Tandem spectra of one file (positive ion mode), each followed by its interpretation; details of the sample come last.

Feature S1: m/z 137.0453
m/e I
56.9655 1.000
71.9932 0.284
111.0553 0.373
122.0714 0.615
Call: Ion formula probably C5H5N4O+. A better scan would help confirm this. Much of the strong signal is not assigned to this ion. Retention 4.3 min. CE 35.

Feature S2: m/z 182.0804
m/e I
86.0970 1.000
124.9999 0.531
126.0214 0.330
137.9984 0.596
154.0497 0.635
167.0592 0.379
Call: Ion formula probably C9H12NO3+. A better scan would help confirm this. Retention 6.4 min. CE 35.

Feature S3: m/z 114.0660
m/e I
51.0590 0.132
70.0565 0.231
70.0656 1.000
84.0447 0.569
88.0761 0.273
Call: Ion formula probably C4H8N3O+. A better scan would help confirm this. Retention 4.4 min. CE 35.

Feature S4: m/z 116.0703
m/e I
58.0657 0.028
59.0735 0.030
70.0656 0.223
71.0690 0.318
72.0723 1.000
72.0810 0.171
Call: Ion formula probably C5H10NO2+. Much of the strong signal is not assigned to this ion. Retention 6.1 min. CE 35.

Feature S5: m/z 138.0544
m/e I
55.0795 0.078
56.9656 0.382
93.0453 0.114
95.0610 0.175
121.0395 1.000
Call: Ion formula probably C7H8NO2+. Much of the strong signal is not assigned to this ion. Retention 5.5 min. CE 35.

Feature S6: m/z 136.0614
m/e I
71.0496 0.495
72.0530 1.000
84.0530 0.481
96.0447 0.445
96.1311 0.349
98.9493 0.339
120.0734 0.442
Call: Ion formula probably C5H6N5+. A better scan would help confirm this. Much of the strong signal is not assigned to this ion. Retention 4.1 min. CE 35.

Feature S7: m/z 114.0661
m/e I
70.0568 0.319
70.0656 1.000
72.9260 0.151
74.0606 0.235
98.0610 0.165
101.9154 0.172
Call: Ion formula probably C4H8N3O+. A better scan would help confirm this. Retention 4.0 min. CE 35.

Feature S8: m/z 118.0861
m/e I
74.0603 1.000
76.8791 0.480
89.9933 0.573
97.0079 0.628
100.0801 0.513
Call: Ion formula C5H12NO2+; adduct and structure open. Much of the strong signal is not assigned to this ion. Retention 16.3 min. CE 35.

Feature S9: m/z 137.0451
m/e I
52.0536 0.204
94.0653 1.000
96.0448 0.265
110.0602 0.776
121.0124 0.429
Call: Ion formula probably C5H5N4O+. A better scan would help confirm this. Much of the strong signal is not assigned to this ion. Retention 4.9 min. CE 35.

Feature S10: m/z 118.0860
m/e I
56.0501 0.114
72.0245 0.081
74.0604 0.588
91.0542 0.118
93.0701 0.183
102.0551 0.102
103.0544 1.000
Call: Ion formula C5H12NO2+; adduct and structure open. Much of the strong signal is not assigned to this ion. Retention 3.6 min. CE 35.

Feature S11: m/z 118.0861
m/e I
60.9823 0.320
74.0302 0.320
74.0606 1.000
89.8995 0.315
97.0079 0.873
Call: Ion formula C5H12NO2+; adduct and structure open. Much of the strong signal is not assigned to this ion. Retention 20.0 min. CE 35.

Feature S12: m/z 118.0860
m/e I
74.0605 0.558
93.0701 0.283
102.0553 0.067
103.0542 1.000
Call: Ion formula C5H12NO2+; adduct and structure open. Much of the strong signal is not assigned to this ion. Retention 4.4 min. CE 35.

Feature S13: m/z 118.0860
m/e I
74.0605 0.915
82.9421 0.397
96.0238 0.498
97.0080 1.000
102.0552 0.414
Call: Ion formula C5H12NO2+; adduct and structure open. Much of the strong signal is not assigned to this ion. Retention 22.2 min. CE 35.

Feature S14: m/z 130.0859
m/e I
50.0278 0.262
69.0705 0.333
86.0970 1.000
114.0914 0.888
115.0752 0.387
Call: Ion formula probably C6H12NO2+. Retention 2.6 min. CE 35.

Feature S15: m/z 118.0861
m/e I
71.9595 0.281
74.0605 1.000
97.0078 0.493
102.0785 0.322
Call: Ion formula C5H12NO2+; adduct and structure open. Much of the strong signal is not assigned to this ion. Retention 15.9 min. CE 35.

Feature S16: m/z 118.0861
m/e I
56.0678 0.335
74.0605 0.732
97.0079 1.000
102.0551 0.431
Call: Ion formula C5H12NO2+; adduct and structure open. Much of the strong signal is not assigned to this ion. Retention 20.8 min. CE 35.

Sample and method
Source: Mus musculus
MS platform: Thermo Q Exactive Orbitrap
Time: embryonic day 12
Health: normal pregnancy (euglycemic)
Material: fetal brain
Treatment: 13C-glucose infusion of dam for 3 hours
Genotype: wild type dam
Run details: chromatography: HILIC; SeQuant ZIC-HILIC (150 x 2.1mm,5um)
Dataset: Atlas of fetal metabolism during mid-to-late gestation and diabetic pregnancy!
